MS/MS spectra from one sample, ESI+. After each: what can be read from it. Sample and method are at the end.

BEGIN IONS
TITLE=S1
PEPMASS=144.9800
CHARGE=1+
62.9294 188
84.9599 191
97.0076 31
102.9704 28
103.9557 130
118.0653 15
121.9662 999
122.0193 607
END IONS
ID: Reads as inorganic or metal-containing ion. RT = 1.1 min

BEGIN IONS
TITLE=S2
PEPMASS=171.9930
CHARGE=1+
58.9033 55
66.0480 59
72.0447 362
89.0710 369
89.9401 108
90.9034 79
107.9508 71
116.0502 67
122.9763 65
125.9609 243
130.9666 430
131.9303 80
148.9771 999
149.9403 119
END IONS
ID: Reads as inorganic or metal-containing ion. RT = 1.2 min

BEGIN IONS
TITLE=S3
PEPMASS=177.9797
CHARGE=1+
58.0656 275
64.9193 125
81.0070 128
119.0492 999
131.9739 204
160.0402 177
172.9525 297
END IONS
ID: Neutral losses: CH2O2 to 131.9739. RT = 1.3 min

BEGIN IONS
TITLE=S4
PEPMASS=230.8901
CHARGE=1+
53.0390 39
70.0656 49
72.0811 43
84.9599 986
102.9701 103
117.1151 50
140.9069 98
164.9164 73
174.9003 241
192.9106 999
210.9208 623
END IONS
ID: Reads as inorganic or metal-containing ion. RT = 1.5 min

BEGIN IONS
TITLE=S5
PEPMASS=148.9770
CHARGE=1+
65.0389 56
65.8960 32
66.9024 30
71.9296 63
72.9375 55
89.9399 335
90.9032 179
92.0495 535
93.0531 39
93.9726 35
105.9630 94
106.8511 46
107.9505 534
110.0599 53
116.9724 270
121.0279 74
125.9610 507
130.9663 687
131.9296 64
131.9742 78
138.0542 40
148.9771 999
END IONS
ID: Reads as inorganic or metal-containing ion. RT = 1.8 min

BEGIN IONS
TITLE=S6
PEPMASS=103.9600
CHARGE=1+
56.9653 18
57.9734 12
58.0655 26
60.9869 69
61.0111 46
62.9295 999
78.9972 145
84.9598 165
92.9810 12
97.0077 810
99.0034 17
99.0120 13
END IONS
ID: Reads as inorganic or metal-containing ion. RT = 1.8 min

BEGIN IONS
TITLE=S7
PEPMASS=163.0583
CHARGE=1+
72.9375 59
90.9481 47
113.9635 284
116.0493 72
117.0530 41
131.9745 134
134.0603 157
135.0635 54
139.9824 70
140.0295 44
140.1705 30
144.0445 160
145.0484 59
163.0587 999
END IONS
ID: The ion is C9H8NO2+. What was isolated is the M+1 isotope of that ion. RT = 1.9 min

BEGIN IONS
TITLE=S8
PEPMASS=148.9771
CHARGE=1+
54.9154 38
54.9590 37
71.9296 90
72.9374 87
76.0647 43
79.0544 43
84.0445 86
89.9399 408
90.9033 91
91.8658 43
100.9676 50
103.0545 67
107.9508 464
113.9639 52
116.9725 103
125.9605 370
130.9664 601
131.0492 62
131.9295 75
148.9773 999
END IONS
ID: Reads as inorganic or metal-containing ion. RT = 2.3 min

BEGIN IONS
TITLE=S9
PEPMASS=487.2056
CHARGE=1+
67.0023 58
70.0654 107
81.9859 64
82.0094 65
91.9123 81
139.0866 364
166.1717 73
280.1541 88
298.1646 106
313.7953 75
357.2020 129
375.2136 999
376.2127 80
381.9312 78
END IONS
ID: By mass alone: 139.0866 C7H11N2O+, 70.0654 C4H8N+. RT = 2.3 min

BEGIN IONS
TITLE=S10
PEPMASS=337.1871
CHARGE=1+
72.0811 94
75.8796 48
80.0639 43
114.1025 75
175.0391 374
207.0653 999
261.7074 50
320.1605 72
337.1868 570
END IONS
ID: Tentatively Sinapoylagmatine, COc1cc(C=CC(=O)NCCCCN=C(N)N)cc(OC)c1O (C16H24N4O4, [M+H]+). RT = 2.5 min.
Candidates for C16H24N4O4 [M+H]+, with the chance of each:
Sinapoylagmatine, COc1cc(C=CC(=O)NCCCCN=C(N)N)cc(OC)c1O 50%
none of these 50%
Peaks:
72.0811 C4H10N+
114.1025 C5H12N3+
175.0391 C10H7O3+
207.0653 C11H11O4+
320.1605 C16H22N3O4+ (NH3 lost)
337.1868 C16H25N4O4+ precursor

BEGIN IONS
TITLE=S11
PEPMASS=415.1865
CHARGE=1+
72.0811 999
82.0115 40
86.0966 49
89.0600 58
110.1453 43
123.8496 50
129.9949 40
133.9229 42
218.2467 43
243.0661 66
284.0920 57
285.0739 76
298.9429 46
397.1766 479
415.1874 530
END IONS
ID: Tentatively CC(=O)c1c(O)c(C)c(O)c2c1OC1=CC(=O)C(=C(C)NCCCCN)C(=O)C12C or a related isomer (C22H26N2O6, [M+H]+). RT = 2.6 min.
Candidates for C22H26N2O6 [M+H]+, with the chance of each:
CC(=O)c1c(O)c(C)c(O)c2c1OC1=CC(=O)C(=C(C)NCCCCN)C(=O)C12C 28%
none of these 72%
Peaks:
72.0811 C4H10N+
86.0966 C5H12N+
243.0661 C14H11O4+
284.0920 C16H14NO4+
397.1766 C22H25N2O5+ (H2O lost)
415.1874 C22H27N2O6+ precursor

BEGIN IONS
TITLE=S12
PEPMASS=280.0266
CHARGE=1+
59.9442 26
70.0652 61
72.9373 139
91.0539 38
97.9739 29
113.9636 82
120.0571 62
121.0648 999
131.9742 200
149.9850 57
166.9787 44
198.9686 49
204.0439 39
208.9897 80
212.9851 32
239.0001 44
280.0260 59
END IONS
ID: By mass alone: 121.0648 C8H9O+, 70.0652 C4H8N+. RT = 2.7 min

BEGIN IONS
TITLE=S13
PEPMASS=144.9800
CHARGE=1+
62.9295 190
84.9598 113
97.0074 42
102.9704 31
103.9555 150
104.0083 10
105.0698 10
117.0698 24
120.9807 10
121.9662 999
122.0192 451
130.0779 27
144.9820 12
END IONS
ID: Reads as inorganic or metal-containing ion. RT = 2.7 min

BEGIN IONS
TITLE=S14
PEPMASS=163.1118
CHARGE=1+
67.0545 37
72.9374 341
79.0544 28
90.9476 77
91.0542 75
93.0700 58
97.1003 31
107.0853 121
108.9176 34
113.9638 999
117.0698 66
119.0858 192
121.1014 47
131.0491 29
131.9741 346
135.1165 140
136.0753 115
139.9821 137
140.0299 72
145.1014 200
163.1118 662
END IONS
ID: Ion formula probably C11H15O+. Much of the strong signal is not assigned to this ion. RT = 2.7 min

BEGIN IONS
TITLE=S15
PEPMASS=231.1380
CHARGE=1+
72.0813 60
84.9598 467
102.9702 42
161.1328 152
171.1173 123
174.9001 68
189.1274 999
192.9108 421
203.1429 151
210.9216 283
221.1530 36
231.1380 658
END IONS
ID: Ion formula probably C15H19O2+. RT = 3.0 min.
Peaks:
161.1328 C12H17+ (C3H2O2 lost)
171.1173 C13H15+ (C2H4O2 lost)
189.1274 C13H17O+ (C2H2O lost)
203.1429 C14H19O+ (CO lost)
231.1380 C15H19O2+ precursor

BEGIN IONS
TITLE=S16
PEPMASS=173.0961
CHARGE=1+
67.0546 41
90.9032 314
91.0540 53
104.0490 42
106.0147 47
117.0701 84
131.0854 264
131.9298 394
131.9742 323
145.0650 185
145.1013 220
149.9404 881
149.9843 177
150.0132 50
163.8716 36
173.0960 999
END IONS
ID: The ion is C12H13O+. A better scan would help confirm this. RT = 3.2 min

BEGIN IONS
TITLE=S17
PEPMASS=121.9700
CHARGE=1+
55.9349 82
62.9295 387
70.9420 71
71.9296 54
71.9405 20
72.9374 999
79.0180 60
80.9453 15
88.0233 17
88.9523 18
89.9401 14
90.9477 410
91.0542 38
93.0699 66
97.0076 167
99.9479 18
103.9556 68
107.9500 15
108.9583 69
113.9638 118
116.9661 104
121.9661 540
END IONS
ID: Reads as inorganic or metal-containing ion. RT = 3.2 min

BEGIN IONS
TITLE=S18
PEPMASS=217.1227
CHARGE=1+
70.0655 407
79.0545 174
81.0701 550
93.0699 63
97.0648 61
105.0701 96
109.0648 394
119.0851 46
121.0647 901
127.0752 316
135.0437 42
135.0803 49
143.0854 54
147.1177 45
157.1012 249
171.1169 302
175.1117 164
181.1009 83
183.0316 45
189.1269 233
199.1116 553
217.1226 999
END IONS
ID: Neutral losses: H2O to 199.1116, CO to 189.1269, CH2O2 to 171.1169, C2H4O2 to 157.1012. By mass alone: 171.1169 C13H15+, 157.1012 C12H13+, 143.0854 C11H11+, 121.0647 C8H9O+, 119.0851 C9H11+, 109.0648 C7H9O+, 105.0701 C8H9+, 97.0648 C6H9O+, 93.0699 C7H9+, 81.0701 C6H9+, 79.0545 C6H7+, 70.0655 C4H8N+. RT = 3.2 min

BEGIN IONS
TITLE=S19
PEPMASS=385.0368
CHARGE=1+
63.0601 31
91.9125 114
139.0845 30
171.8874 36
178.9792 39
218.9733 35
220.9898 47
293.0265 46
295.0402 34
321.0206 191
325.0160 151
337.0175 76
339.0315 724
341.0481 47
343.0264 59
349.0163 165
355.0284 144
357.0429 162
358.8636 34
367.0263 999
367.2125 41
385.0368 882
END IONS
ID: Formula candidates: C13H14NaO12+, score 0.75; C19H13O7S+, score 0.25. If right, neutral C13H14O12, [M+Na]+. Assuming C13H14NaO12+: main product ions: 367.0263 C13H12NaO11+, 357.0429 C12H14NaO11+, 355.0284 C12H12NaO11+, 343.0264 C11H12NaO11+, 341.0481 C12H14NaO10+, 339.0315 C12H12NaO10+, 337.0175 C12H10NaO10+, 325.0160 C11H10NaO10+, 321.0206 C12H10NaO9+, 293.0265 C11H10NaO8+, 220.9898 C4H6NaO9+. Neutral losses: H2O to 367.0263, 2 H2O to 349.0163, CH2O2 to 339.0315, CH2O2 + H2O to 321.0206. RT = 3.4 min

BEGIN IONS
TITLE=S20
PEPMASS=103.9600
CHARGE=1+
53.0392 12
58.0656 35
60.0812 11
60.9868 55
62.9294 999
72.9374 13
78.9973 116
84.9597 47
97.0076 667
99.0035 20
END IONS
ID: Reads as inorganic or metal-containing ion. RT = 3.5 min

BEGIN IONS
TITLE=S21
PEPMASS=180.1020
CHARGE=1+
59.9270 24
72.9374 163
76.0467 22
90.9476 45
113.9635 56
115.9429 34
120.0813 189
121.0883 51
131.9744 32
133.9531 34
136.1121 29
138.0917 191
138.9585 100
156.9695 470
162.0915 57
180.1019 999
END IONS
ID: The ion is C10H14NO2+. A better scan would help confirm this. RT = 3.5 min

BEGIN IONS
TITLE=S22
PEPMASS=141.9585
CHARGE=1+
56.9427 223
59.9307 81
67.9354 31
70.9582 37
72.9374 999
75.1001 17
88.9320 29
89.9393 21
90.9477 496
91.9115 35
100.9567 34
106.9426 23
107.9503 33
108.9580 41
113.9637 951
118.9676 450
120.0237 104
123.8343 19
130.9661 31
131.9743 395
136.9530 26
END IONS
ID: Reads as inorganic or metal-containing ion. RT = 3.6 min

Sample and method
Species: Mus musculus
Acquired on: Q Exactive
Run details: treatment: vehicle (borate-buffered saline); material: feces; method: C18 reverse phase, positive mode, Q Exactive; setting: normal light:dark cycle; latitude and longitude as deposited: 40.10 N, 107.25 W; strain: C57BL/6N; social defeat: SHC; time: day -1
Data set: ONR Primary - Stool
